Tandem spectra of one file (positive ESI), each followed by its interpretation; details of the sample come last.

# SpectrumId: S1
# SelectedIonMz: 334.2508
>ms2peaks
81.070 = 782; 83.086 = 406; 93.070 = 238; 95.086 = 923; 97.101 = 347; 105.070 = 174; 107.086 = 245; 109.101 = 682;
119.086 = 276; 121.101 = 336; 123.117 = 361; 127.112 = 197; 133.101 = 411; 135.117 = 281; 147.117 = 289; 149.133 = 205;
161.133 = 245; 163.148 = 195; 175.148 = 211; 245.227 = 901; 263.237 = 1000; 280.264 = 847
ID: Low-mass fragments fit 163.148 C12H19+, 161.133 C12H17+, 149.133 C11H17+, 147.117 C11H15+, 135.117 C10H15+, 133.101 C10H13+, 127.112 C8H15O+, 123.117 C9H15+, 121.101 C9H13+, 119.086 C9H11+, 109.101 C8H13+, 107.086 C8H11+, 105.070 C8H9+, 97.101 C7H13+, 95.086 C7H11+, 93.070 C7H9+, 83.086 C6H11+, 81.070 C6H9+. Candidate ion formulas, none certain: C17H37NO3P+ (score 0.14, explains 93%). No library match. RT 629 s.

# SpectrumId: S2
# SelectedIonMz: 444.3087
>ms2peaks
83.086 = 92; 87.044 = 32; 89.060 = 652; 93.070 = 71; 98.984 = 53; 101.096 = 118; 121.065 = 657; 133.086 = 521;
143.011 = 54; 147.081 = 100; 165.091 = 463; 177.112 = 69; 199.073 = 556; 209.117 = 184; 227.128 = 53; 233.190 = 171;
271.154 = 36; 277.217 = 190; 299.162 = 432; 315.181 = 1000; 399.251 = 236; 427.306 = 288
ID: Tentative composition C20H47NO7P+. A better scan would help confirm this. RT 632 s.
Assigned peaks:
m/z 399.251 C18H40O7P+ loss of C2H7N
m/z 299.162 C12H28O6P+ loss of C8H19NO
m/z 277.217 C18H29O2+ loss of C2H18NO5P
m/z 233.190 C16H25O+
m/z 227.128 C12H19O4+
m/z 209.117 C12H17O3+
m/z 199.073 C6H16O5P+
m/z 177.112 C8H17O4+
m/z 165.091 C10H13O2+
m/z 147.081 C10H11O+
m/z 143.011 C2H8O5P+
m/z 133.086 C6H13O3+
m/z 121.065 C8H9O+
m/z 101.096 C6H13O+
m/z 98.984 H4O4P+
m/z 93.070 C7H9+
m/z 89.060 C4H9O2+
m/z 83.086 C6H11+

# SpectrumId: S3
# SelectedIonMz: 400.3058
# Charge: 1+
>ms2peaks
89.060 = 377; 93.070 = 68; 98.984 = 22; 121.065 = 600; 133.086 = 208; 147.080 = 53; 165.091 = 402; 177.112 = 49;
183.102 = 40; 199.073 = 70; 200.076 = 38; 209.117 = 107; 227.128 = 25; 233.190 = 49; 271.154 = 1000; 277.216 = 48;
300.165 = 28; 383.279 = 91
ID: [M+NH4]+ of C22H38O5, probably Triton X-45(n=4), CC(C)(C)CC(C)(C)c1ccc(OCCOCCOCCOCCO)cc1. RT 631 s.
Assigned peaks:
m/z 383.279 C22H39O5+ loss of NH3
m/z 271.154 C14H23O5+ loss of C8H19N
m/z 209.117 C12H17O3+ loss of C10H25NO2
m/z 165.091 C10H13O2+
m/z 147.080 C10H11O+
m/z 121.065 C8H9O+
m/z 93.070 C7H9+
Structure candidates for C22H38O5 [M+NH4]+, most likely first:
Triton X-45(n=4), CC(C)(C)CC(C)(C)c1ccc(OCCOCCOCCOCCO)cc1 (0.79)
none of these (0.21)

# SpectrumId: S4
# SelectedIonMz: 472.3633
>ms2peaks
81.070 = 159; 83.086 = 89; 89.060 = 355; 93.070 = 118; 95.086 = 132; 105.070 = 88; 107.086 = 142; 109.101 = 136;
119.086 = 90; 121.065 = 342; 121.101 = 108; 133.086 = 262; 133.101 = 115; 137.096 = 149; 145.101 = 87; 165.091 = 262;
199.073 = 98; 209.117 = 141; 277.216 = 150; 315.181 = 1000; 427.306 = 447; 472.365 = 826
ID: C26H50NO6+; most likely C26H46O6 as [M+NH4]+. No structure assigned. RT 632 s.
Assigned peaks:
m/z 472.365 C26H50NO6+ precursor
m/z 427.306 C24H43O6+ loss of C2H7N
m/z 315.181 C16H27O6+ loss of C10H23N
m/z 209.117 C12H17O3+
m/z 165.091 C10H13O2+
m/z 145.101 C11H13+
m/z 137.096 C9H13O+
m/z 133.101 C10H13+
m/z 121.101 C9H13+
m/z 121.065 C8H9O+
m/z 119.086 C9H11+
m/z 109.101 C8H13+
m/z 107.086 C8H11+
m/z 105.070 C8H9+
m/z 95.086 C7H11+
m/z 93.070 C7H9+
m/z 83.086 C6H11+
m/z 81.070 C6H9+

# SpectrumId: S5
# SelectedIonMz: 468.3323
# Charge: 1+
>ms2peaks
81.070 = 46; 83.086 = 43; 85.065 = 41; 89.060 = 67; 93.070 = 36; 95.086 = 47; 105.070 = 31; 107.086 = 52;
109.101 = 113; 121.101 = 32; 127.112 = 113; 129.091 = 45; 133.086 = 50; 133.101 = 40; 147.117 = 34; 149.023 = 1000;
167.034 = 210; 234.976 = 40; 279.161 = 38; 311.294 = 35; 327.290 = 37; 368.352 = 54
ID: Tentative composition C26H46NO6+. RT 634 s.
Assigned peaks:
m/z 368.352 C23H46NO2+ loss of C3O4
m/z 167.034 C8H7O4+
m/z 149.023 C8H5O3+
m/z 129.091 C7H13O2+
m/z 127.112 C8H15O+
m/z 109.101 C8H13+
m/z 107.086 C8H11+
m/z 95.086 C7H11+
m/z 85.065 C5H9O+
m/z 83.086 C6H11+
m/z 81.070 C6H9+

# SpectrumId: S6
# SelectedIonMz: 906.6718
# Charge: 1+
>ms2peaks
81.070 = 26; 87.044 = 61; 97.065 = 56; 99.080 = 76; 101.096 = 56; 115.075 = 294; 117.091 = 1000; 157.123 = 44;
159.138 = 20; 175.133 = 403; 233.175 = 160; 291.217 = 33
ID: [M+NH4]+ of C45H92O16, probably CC(O)COC(C)COC(C)COC(C)COC(C)COC(C)COC(C)COC(C)COC(C)COC(C)COC(C)COC(C)COC(C)COC(C)COC(C)CO. RT 637 s.
Assigned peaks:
m/z 233.175 C12H25O4+
m/z 175.133 C9H19O3+
m/z 157.123 C9H17O2+
m/z 117.091 C6H13O2+
m/z 115.075 C6H11O2+
m/z 101.096 C6H13O+
m/z 99.080 C6H11O+
m/z 97.065 C6H9O+
m/z 87.044 C4H7O2+
Structure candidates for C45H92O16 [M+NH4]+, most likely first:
CC(O)COC(C)COC(C)COC(C)COC(C)COC(C)COC(C)COC(C)COC(C)COC(C)COC(C)COC(C)COC(C)COC(C)COC(C)CO (0.77)
none of these (0.23)

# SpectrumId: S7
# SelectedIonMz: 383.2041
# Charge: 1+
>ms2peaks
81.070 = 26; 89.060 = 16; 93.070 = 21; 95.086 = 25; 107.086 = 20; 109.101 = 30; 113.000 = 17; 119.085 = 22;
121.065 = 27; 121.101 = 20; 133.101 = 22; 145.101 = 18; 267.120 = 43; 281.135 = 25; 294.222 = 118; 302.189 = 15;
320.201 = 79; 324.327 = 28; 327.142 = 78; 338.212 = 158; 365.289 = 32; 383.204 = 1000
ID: Tentative composition C18H32NaO7+. A better scan would help confirm this. RT 640 s.

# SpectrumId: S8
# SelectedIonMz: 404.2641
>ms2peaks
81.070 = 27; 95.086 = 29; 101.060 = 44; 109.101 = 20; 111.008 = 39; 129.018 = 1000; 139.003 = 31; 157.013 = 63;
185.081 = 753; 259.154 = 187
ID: C20H38NO7+; most likely C20H34O7 as [M+NH4]+. No structure assigned. RT 638 s.
Assigned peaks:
m/z 259.154 C13H23O5+ loss of C7H15NO2
m/z 185.081 C9H13O4+
m/z 157.013 C6H5O5+
m/z 129.018 C5H5O4+
m/z 101.060 C5H9O2+

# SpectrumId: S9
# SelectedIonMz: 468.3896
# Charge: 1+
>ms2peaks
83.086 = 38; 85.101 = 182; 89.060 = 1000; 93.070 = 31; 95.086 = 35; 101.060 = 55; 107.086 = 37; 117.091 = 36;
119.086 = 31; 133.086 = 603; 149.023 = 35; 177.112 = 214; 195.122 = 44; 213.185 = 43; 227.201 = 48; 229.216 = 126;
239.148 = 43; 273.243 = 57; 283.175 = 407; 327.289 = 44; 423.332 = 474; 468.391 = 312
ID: Tentatively Hexaethylene glycol monododecyl ether, CCCCCCCCCCCCOCCOCCOCCOCCOCCOCCO or a related isomer (C24H50O7, [M+NH4]+). RT 626 s.
Assigned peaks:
m/z 468.391 C24H54NO7+ precursor
m/z 423.332 C22H47O7+ loss of C2H7N
m/z 283.175 C12H27O7+ loss of C12H27N
m/z 239.148 C10H23O6+
m/z 229.216 C14H29O2+
m/z 227.201 C14H27O2+
m/z 213.185 C13H25O2+
m/z 195.122 C8H19O5+
m/z 101.060 C5H9O2+
m/z 85.101 C6H13+
Structure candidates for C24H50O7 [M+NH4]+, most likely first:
Hexaethylene glycol monododecyl ether, CCCCCCCCCCCCOCCOCCOCCOCCOCCOCCO (0.31)
CCCCCCCCCCOCCOCCOCCOCCOCCOCCOCC (0.15)
none of these (0.54)

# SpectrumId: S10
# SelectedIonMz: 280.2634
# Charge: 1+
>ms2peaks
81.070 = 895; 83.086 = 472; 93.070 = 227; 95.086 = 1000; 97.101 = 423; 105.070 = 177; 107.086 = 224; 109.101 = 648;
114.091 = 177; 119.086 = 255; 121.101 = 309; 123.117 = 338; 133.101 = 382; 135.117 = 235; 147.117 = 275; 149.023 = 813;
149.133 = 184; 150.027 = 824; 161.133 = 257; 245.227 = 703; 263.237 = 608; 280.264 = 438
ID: A weak lead: FA 18:2 amide, C18H33NO, [M+H]+. RT 641 s.
Assigned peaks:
m/z 280.264 C18H34NO+ precursor
m/z 263.237 C18H31O+ loss of NH3
m/z 245.227 C18H29+ loss of H2O + NH3
m/z 149.133 C11H17+ loss of C7H17NO
m/z 147.117 C11H15+ loss of C7H19NO
m/z 135.117 C10H15+ loss of C8H19NO
m/z 133.101 C10H13+ loss of C8H21NO
m/z 123.117 C9H15+ loss of C9H19NO
m/z 121.101 C9H13+ loss of C9H21NO
m/z 119.086 C9H11+ loss of C9H23NO
m/z 114.091 C6H12NO+ loss of C12H22
m/z 109.101 C8H13+ loss of C10H21NO
m/z 107.086 C8H11+ loss of C10H23NO
m/z 105.070 C8H9+ loss of C10H25NO
m/z 97.101 C7H13+ loss of C11H21NO
m/z 95.086 C7H11+ loss of C11H23NO
m/z 93.070 C7H9+ loss of C11H25NO
m/z 83.086 C6H11+ loss of C12H23NO
m/z 81.070 C6H9+ loss of C12H25NO

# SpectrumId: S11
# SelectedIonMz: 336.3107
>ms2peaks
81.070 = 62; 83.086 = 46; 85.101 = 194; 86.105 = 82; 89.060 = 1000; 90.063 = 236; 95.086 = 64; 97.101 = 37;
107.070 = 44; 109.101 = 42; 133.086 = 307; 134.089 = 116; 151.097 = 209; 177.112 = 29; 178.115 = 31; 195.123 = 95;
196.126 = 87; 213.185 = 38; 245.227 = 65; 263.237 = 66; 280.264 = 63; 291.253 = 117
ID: [M+NH4]+ of C18H38O4; probably Triethylene Glycol Monododecyl Ether, CCCCCCCCCCCCOCCOCCOCCO or a near isomer. RT 628 s.
Assigned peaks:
m/z 291.253 C16H35O4+ loss of C2H7N
m/z 151.097 C6H15O4+ loss of C12H27N
m/z 109.101 C8H13+
m/z 107.070 C4H11O3+
m/z 95.086 C7H11+
m/z 85.101 C6H13+
m/z 83.086 C6H11+
m/z 81.070 C6H9+
Structure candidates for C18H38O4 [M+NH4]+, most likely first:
Triethylene Glycol Monododecyl Ether, CCCCCCCCCCCCOCCOCCOCCO (0.31)
none of these (0.69)

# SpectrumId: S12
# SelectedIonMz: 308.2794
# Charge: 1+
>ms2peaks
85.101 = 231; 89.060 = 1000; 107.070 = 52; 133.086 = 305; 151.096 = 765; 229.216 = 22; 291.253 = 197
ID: Tentatively 2-[2-(2-decoxyethoxy)ethoxy]ethanol, CCCCCCCCCCOCCOCCOCCO or a related isomer (C16H34O4, [M+NH4]+). Likely class: Organooxygen compounds. RT 627 s.
Assigned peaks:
m/z 291.253 C16H35O4+ loss of NH3
m/z 151.096 C6H15O4+ loss of C10H23N
m/z 107.070 C4H11O3+
m/z 85.101 C6H13+
Structure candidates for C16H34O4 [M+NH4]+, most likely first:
2-[2-(2-decoxyethoxy)ethoxy]ethanol, CCCCCCCCCCOCCOCCOCCO (0.56)
2-[2-[2-(8-methylnonoxy)ethoxy]ethoxy]ethanol, CC(C)CCCCCCCOCCOCCOCCO (0.11)
none of these (0.33)

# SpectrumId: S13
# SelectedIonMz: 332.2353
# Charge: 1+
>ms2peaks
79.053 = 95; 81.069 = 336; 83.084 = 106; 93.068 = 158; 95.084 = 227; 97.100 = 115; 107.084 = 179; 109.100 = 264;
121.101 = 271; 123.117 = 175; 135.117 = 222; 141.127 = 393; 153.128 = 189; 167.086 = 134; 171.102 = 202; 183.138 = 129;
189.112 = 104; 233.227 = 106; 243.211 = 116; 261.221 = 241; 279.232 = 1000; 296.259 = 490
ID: Mass differences fit HCl to 296.259. Low-mass fragments fit 153.128 C10H17O+, 141.127 C9H17O+, 135.117 C10H15+, 123.117 C9H15+, 121.101 C9H13+. Formula: undetermined. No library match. RT 633 s.

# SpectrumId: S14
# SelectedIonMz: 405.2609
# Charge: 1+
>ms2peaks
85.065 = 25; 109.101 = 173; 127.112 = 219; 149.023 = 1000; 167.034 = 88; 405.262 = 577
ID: C22H38NaO5+; most likely C22H38O5 as [M+Na]+. No structure assigned. Another ion of the same compound would help confirm this. RT 632 s.
Assigned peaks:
m/z 405.262 C22H38NaO5+ precursor
m/z 167.034 C8H7O4+
m/z 149.023 C8H5O3+
m/z 127.112 C8H15O+
m/z 109.101 C8H13+

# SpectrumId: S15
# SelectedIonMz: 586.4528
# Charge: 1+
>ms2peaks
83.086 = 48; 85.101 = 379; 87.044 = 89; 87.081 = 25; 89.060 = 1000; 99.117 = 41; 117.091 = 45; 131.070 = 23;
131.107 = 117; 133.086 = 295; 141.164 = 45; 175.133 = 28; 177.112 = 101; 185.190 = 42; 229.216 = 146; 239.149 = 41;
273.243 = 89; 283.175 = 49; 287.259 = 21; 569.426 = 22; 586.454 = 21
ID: Tentatively CCCCCCCCCCCOCCOCCOCCOCCOCCOCCOCCOCCOCCO or a related isomer (C29H60O10, [M+NH4]+). RT 635 s.
Assigned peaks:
m/z 586.454 C29H64NO10+ precursor
m/z 283.175 C12H27O7+
m/z 273.243 C16H33O3+
m/z 239.149 C10H23O6+
m/z 229.216 C14H29O2+
m/z 185.190 C12H25O+
m/z 177.112 C8H17O4+
m/z 141.164 C10H21+
m/z 133.086 C6H13O3+
m/z 131.107 C7H15O2+
m/z 117.091 C6H13O2+
m/z 99.117 C7H15+
m/z 89.060 C4H9O2+
m/z 87.044 C4H7O2+
m/z 85.101 C6H13+
m/z 83.086 C6H11+

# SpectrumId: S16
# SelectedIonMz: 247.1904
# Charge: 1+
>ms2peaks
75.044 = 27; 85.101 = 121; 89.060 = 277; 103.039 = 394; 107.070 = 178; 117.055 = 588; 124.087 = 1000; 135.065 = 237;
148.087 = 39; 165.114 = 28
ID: C13H27O4+; most likely C13H26O4 as [M+H]+. No structure assigned. RT 628 s.
Assigned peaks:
m/z 135.065 C5H11O4+ loss of C8H16
m/z 117.055 C5H9O3+ loss of C8H18O
m/z 107.070 C4H11O3+ loss of C9H16O
m/z 103.039 C4H7O3+ loss of C9H20O
m/z 89.060 C4H9O2+ loss of C9H18O2
m/z 85.101 C6H13+ loss of C7H14O4

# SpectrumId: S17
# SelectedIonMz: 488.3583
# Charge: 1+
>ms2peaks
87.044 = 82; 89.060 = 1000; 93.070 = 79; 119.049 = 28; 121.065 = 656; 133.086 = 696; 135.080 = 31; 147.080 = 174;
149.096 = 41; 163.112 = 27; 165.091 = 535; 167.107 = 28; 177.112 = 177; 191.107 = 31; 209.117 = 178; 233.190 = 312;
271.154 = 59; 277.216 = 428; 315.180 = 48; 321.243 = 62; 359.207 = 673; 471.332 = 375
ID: [M+NH4]+ of C26H46O7, probably CC(C)(C)CC(C)(C)c1ccc(OCCOCCOCCOCCOCCOCCO)cc1. RT 630 s.
Assigned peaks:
m/z 471.332 C26H47O7+ loss of NH3
m/z 359.207 C18H31O7+ loss of C8H19N
m/z 315.180 C16H27O6+ loss of C10H23NO
m/z 271.154 C14H23O5+
m/z 233.190 C16H25O+
m/z 209.117 C12H17O3+
m/z 165.091 C10H13O2+
m/z 149.096 C10H13O+
m/z 147.080 C10H11O+
m/z 121.065 C8H9O+
m/z 93.070 C7H9+
m/z 87.044 C4H7O2+
Structure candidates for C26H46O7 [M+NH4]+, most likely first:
CC(C)(C)CC(C)(C)c1ccc(OCCOCCOCCOCCOCCOCCO)cc1 (0.78)
none of these (0.22)

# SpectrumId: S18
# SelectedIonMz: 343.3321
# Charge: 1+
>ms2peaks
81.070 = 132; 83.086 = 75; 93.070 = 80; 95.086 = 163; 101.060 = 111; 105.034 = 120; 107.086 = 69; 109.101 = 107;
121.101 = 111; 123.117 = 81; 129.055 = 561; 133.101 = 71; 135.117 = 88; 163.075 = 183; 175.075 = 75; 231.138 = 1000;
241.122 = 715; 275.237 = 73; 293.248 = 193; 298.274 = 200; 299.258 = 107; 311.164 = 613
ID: Tentative composition C20H43N2O2+. This spectrum alone may not be enough to confirm it. Some main peaks are unassigned, so the spectrum may be mixed. RT 633 s.

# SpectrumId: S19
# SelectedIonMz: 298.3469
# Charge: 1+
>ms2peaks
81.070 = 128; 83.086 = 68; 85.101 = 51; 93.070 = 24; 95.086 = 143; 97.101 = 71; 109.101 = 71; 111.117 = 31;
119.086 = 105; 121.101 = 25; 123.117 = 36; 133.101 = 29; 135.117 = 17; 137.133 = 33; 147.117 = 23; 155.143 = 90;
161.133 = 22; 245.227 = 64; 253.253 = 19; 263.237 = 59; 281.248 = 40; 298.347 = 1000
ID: Tentative composition C20H44N+. RT 635 s.

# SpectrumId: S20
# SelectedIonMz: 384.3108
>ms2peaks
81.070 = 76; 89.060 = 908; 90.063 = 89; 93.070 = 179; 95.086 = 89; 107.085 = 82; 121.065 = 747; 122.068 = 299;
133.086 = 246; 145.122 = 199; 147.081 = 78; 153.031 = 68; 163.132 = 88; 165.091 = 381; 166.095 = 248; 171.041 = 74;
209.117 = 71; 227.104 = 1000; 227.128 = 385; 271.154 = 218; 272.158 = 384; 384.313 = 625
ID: C22H42NO4+; most likely C22H38O4 as [M+NH4]+. No structure assigned. RT 631 s.
Assigned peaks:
m/z 384.313 C22H42NO4+ precursor
m/z 227.128 C12H19O4+ loss of C10H23N
m/z 209.117 C12H17O3+ loss of C10H25NO
m/z 165.091 C10H13O2+
m/z 163.132 C8H19O3+
m/z 147.081 C10H11O+
m/z 145.122 C8H17O2+
m/z 121.065 C8H9O+
m/z 107.085 C8H11+
m/z 95.086 C7H11+
m/z 93.070 C7H9+
m/z 81.070 C6H9+

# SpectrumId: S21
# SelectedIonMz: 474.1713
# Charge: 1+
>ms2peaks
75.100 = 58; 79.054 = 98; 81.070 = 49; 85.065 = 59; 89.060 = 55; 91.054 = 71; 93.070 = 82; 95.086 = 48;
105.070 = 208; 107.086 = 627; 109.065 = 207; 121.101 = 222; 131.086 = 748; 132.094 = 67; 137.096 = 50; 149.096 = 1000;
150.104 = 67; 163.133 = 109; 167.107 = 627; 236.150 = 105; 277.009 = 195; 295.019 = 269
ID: Low-mass fragments fit 167.107 C10H15O2+, 163.133 C8H19O3+, 149.096 C10H13O+, 137.096 C9H13O+, 131.086 C10H11+, 121.101 C9H13+, 109.065 C7H9O+, 107.086 C8H11+, 105.070 C8H9+, 93.070 C7H9+, 91.054 C7H7+, 89.060 C4H9O2+, 85.065 C5H9O+, 79.054 C6H7+. Formula: undetermined. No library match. RT 631 s.

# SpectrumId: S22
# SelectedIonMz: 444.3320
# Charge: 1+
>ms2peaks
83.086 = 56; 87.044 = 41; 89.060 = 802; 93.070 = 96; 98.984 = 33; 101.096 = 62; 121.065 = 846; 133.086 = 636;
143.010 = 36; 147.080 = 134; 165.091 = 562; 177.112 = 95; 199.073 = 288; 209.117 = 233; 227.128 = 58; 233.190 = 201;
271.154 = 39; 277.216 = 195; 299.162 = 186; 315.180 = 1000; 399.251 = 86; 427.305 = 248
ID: [M+NH4]+ of C24H42O6, probably CC(C)(C)CC(C)(C)c1ccc(OCCOCCOCCOCCOCCO)cc1. RT 630 s.
Assigned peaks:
m/z 427.305 C24H43O6+ loss of NH3
m/z 315.180 C16H27O6+ loss of C8H19N
m/z 233.190 C16H25O+
m/z 227.128 C12H19O4+
m/z 209.117 C12H17O3+
m/z 165.091 C10H13O2+
m/z 147.080 C10H11O+
m/z 121.065 C8H9O+
m/z 101.096 C6H13O+
m/z 93.070 C7H9+
m/z 87.044 C4H7O2+
m/z 83.086 C6H11+
Structure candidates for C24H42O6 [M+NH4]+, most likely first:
CC(C)(C)CC(C)(C)c1ccc(OCCOCCOCCOCCOCCO)cc1 (0.75)
none of these (0.25)

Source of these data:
Source given for the study: environmental samples
Mass spectrometer: Q Exactive
Study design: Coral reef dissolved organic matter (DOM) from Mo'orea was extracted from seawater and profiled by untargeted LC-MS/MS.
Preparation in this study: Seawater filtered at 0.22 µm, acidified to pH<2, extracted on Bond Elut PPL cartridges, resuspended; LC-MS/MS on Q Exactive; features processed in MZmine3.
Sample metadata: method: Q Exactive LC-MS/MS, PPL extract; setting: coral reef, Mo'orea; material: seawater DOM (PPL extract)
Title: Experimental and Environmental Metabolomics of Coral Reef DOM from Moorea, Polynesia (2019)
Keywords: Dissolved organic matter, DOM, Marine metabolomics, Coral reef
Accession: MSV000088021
